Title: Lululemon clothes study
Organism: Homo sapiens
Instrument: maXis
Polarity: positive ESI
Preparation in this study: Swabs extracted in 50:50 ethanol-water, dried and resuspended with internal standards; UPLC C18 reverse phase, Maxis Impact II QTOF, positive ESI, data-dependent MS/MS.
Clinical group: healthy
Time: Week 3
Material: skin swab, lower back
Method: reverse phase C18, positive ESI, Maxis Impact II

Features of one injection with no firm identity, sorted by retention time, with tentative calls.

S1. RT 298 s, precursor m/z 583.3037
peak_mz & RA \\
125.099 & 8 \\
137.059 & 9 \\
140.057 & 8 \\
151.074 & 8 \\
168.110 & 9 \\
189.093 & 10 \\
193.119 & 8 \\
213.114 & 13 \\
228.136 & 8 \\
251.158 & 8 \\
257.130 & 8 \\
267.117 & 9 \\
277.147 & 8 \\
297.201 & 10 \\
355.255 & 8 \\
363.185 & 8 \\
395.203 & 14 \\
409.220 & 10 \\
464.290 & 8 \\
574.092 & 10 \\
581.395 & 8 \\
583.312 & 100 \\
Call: Ion formula probably C28H48NaO11+.
Peak assignments: 583.312 = precursor | 297.201 = C15H30NaO4+ | 213.114 = C11H17O4+ | 193.119 = C10H18NaO2+ | 189.093 = C12H13O2+

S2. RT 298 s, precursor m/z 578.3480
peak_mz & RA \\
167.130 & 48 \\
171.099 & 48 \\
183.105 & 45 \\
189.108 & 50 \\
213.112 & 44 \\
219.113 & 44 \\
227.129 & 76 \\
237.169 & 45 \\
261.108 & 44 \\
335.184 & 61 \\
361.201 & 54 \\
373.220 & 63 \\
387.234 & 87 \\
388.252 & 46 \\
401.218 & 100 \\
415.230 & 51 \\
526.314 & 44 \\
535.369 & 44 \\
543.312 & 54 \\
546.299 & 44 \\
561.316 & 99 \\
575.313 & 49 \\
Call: Ion formula probably C28H52NO11+. A better scan would help confirm this. (p = 0.82).
Peak assignments: 543.312 = C28H47O10+ (loss of H2O + NH3) | 415.230 = C21H35O8+ (loss of C7H17NO3) | 401.218 = C20H33O8+ (loss of C8H19NO3) | 387.234 = C20H35O7+ (loss of C8H17NO4) | 373.220 = C19H33O7+ | 237.169 = C11H25O5+ | 227.129 = C12H19O4+ | 213.112 = C11H17O4+

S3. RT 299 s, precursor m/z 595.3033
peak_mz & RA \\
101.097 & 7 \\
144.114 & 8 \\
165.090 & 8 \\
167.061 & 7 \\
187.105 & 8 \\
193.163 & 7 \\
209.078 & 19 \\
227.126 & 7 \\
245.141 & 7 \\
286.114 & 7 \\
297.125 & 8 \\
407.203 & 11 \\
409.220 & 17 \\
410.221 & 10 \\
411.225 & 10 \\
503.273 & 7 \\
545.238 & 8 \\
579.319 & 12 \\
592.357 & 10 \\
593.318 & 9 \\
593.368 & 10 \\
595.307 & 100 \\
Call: Ion formula probably C29H48NaO11+. Another ion of the same compound would help confirm this. (p = 0.59).
Peak assignments: 595.307 = precursor | 411.225 = C18H35O10+ (loss of C11H13NaO) | 245.141 = C12H21O5+ | 209.078 = C9H14NaO4+ | 101.097 = C6H13O+

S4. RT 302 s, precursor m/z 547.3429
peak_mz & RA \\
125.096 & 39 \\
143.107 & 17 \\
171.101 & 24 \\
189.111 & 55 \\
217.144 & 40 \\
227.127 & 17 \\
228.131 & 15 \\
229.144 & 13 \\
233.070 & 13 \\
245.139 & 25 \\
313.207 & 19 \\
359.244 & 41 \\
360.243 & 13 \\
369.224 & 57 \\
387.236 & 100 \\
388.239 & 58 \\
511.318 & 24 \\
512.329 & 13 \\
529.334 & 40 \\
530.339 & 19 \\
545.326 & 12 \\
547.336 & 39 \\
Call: Ion formula probably C28H51O10+.
Peak assignments: 529.334 = C28H49O9+ (loss of H2O) | 387.236 = C20H35O7+ (loss of C8H16O3) | 369.224 = C20H33O6+ (loss of C8H18O4) | 359.244 = C19H35O6+ (loss of C9H16O4) | 245.139 = C12H21O5+ | 229.144 = C12H21O4+ | 227.127 = C12H19O4+ | 217.144 = C11H21O4+ | 189.111 = C9H17O4+ | 171.101 = C9H15O3+ | 143.107 = C8H15O2+ | 125.096 = C8H13O+

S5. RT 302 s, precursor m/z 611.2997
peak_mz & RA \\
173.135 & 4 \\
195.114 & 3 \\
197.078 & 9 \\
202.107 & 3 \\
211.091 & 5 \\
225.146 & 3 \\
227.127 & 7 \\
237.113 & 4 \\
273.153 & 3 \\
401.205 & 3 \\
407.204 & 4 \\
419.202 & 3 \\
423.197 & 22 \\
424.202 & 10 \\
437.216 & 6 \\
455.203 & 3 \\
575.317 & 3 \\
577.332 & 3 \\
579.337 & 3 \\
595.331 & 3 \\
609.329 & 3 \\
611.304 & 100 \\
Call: Ion formula probably C29H48NaO12+.
Peak assignments: 611.304 = precursor | 455.203 = C26H31O7+ (loss of C3H17NaO5) | 419.202 = C21H32NaO7+ (loss of C8H16O5) | 401.205 = C16H33O11+ | 237.113 = C13H17O4+ | 225.146 = C11H22NaO3+ | 197.078 = C8H14NaO4+

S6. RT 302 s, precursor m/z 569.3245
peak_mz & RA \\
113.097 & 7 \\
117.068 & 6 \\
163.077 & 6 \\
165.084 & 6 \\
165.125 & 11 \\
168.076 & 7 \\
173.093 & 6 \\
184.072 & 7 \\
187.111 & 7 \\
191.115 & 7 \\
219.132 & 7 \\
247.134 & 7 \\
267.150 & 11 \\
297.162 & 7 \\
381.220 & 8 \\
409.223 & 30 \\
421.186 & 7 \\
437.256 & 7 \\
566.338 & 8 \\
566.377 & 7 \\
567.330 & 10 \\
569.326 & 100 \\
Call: Ion formula probably C28H50NaO10+.
Peak assignments: 569.326 = precursor | 437.256 = C22H38NaO7+ (loss of C6H12O3) | 409.223 = C20H34NaO7+ (loss of C8H16O3) | 381.220 = C19H34NaO6+ (loss of C9H16O4) | 247.134 = C15H19O3+ | 173.093 = C10H14NaO+ | 165.125 = C9H18NaO+ | 163.077 = C10H11O2+ | 113.097 = C7H13O+

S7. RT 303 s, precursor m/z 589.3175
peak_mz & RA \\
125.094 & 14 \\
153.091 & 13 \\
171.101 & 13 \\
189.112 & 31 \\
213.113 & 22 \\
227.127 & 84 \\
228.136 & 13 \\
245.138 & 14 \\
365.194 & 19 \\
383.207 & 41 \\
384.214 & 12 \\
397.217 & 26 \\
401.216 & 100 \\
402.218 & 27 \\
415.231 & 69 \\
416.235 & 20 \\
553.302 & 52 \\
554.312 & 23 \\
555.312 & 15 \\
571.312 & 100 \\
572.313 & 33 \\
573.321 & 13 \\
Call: Ion formula probably C29H49O12+.
Peak assignments: 571.312 = C29H47O11+ (loss of H2O) | 553.302 = C29H45O10+ (loss of 2 H2O) | 415.231 = C21H35O8+ (loss of C8H14O4) | 401.216 = C20H33O8+ (loss of C9H16O4) | 383.207 = C20H31O7+ | 365.194 = C20H29O6+ | 245.138 = C12H21O5+ | 227.127 = C12H19O4+ | 213.113 = C11H17O4+ | 189.112 = C9H17O4+ | 171.101 = C9H15O3+ | 153.091 = C9H13O2+

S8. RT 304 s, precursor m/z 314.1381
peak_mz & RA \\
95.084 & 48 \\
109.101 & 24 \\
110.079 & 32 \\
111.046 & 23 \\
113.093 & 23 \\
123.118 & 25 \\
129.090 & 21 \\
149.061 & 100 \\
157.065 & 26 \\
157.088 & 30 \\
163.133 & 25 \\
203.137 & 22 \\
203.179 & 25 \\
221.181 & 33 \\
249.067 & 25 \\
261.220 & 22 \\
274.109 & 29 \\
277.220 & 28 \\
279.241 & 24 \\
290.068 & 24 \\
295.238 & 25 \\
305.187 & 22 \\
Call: Ion formula probably C18H20NO4+. Some main peaks are unassigned, so the spectrum may be mixed.

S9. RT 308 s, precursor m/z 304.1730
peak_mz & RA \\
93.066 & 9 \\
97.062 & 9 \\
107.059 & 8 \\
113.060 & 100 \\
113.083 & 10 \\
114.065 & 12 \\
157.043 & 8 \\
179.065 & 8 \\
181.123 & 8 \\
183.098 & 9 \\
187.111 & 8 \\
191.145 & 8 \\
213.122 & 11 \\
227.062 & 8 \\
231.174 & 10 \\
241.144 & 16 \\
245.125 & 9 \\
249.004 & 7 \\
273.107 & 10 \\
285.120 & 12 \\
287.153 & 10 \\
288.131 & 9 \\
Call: Ion formula probably C14H26NO6+. A better scan would help confirm this. (p = 0.55).
Peak assignments: 241.144 = C13H21O4+ (loss of CH5NO2) | 191.145 = C13H19O+ (loss of CH7NO5) | 187.111 = C13H15O+ (loss of CH11NO5) | 181.123 = C11H17O2+ (loss of C3H9NO4) | 113.060 = C6H9O2+ (loss of C8H17NO4)
Candidates for C14H22O6 [M+NH4]+, with the chance of each: 0.22 C=C(C)C(=O)OCCOCCOCCOC(=O)C(=C)C | 0.78 none of these

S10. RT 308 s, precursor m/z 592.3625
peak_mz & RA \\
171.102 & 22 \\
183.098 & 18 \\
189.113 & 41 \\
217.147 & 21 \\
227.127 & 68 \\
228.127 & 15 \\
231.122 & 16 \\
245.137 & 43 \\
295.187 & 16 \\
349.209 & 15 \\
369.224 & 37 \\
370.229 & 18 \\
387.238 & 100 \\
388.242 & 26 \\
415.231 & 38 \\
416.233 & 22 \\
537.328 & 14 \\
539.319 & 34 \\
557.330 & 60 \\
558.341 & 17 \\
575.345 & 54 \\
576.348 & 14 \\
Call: Ion formula probably C29H54NO11+. A better scan would help confirm this. (p = 0.86).
Peak assignments: 575.345 = C29H51O11+ (loss of NH3) | 557.330 = C29H49O10+ (loss of H2O + NH3) | 539.319 = C29H47O9+ (loss of 2 H2O + NH3) | 537.328 = C26H49O11+ (loss of C3H5N) | 416.233 = C20H34NO8+ (loss of C9H20O3) | 415.231 = C21H35O8+ (loss of C8H19NO3) | 387.238 = C20H35O7+ | 369.224 = C20H33O6+ | 245.137 = C12H21O5+ | 231.122 = C11H19O5+ | 227.127 = C12H19O4+ | 189.113 = C9H17O4+ | 171.102 = C9H15O3+

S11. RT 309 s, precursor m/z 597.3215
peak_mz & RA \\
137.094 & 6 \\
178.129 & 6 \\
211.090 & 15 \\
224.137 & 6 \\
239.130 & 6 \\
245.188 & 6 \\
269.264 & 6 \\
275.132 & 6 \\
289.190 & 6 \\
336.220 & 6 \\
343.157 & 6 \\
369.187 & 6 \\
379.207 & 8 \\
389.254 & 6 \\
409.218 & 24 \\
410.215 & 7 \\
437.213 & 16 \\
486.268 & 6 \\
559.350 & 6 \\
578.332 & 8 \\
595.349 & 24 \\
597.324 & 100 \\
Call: The ion is C29H50NaO11+. Another ion of the same compound would help confirm this. (p = 0.92).
Peak assignments: 597.324 = precursor | 437.213 = C21H34NaO8+ (loss of C8H16O3) | 379.207 = C19H32NaO6+ | 343.157 = C13H27O10+ | 239.130 = C13H19O4+ | 137.094 = C7H14NaO+

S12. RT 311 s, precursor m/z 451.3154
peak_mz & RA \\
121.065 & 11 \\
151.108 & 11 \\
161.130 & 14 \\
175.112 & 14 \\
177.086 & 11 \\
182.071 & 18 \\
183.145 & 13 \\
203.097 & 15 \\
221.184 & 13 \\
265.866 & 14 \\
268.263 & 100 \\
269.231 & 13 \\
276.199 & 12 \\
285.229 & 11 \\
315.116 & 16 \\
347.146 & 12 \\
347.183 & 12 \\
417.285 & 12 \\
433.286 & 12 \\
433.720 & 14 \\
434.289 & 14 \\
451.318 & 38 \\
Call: Ion formula probably C22H47N2O5S+. A better scan would help confirm this. (p = 0.70).
Peak assignments: 451.318 = precursor | 434.289 = C22H44NO5S+ (loss of NH3) | 276.199 = C14H30NO2S+ (loss of C8H17NO3) | 269.231 = C17H33S+ (loss of C5H14N2O5) | 268.263 = C17H34NO+ (loss of C5H13NO4S) | 221.184 = C10H25N2O3+ | 177.086 = C6H13N2O4+ | 175.112 = C12H15O+ | 161.130 = C7H17N2O2+ | 151.108 = C5H15N2O3+ | 121.065 = C8H9O+
Candidates for C22H46N2O5S [M+H]+, with the chance of each: 0.32 CCCCCCCCCCCCCC(=O)NCCC[N+](C)(C)CC(O)CS(=O)(=O)[O-] | 0.68 none of these

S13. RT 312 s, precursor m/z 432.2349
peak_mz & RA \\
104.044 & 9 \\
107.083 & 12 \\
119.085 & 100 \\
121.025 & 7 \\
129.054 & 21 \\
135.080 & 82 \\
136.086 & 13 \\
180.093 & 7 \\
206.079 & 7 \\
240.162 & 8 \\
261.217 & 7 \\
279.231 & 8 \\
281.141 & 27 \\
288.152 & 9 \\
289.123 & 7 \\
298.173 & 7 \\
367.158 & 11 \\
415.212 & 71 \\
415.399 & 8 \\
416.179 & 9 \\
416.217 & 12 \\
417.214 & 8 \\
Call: Ion formula probably C24H34NO6+. (p = 0.73).
Peak assignments: 415.212 = C24H31O6+ (loss of NH3) | 281.141 = C15H21O5+ (loss of C9H13NO) | 279.231 = C18H31O2+ (loss of C6H3NO4) | 240.162 = C13H22NO3+ (loss of C11H12O3) | 135.080 = C9H11O+ | 129.054 = C6H9O3+ | 119.085 = C9H11+

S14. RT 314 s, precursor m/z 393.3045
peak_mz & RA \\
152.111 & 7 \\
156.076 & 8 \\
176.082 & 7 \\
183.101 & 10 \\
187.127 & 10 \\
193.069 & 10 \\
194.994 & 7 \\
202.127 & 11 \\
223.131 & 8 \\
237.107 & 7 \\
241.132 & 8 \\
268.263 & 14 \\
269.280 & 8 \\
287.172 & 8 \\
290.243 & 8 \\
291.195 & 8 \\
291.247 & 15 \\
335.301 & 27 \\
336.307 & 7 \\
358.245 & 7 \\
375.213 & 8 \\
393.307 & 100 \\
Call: Ion formula probably C21H42N2NaO3+. A better scan would help confirm this.

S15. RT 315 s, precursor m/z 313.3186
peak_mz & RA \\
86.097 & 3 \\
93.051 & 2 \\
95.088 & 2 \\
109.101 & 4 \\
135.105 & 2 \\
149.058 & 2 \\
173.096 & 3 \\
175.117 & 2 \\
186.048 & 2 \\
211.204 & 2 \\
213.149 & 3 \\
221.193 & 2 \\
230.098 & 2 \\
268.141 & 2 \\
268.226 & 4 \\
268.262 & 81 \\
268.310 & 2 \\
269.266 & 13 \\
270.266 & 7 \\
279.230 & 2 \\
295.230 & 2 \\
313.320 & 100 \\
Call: Ion C19H41N2O+, likely [M+H]+ of C19H40N2O; structure open. A better scan would help confirm this. (p = 0.76).
Peak assignments: 313.320 = precursor | 268.262 = C17H34NO+ (loss of C2H7N) | 109.101 = C8H13+
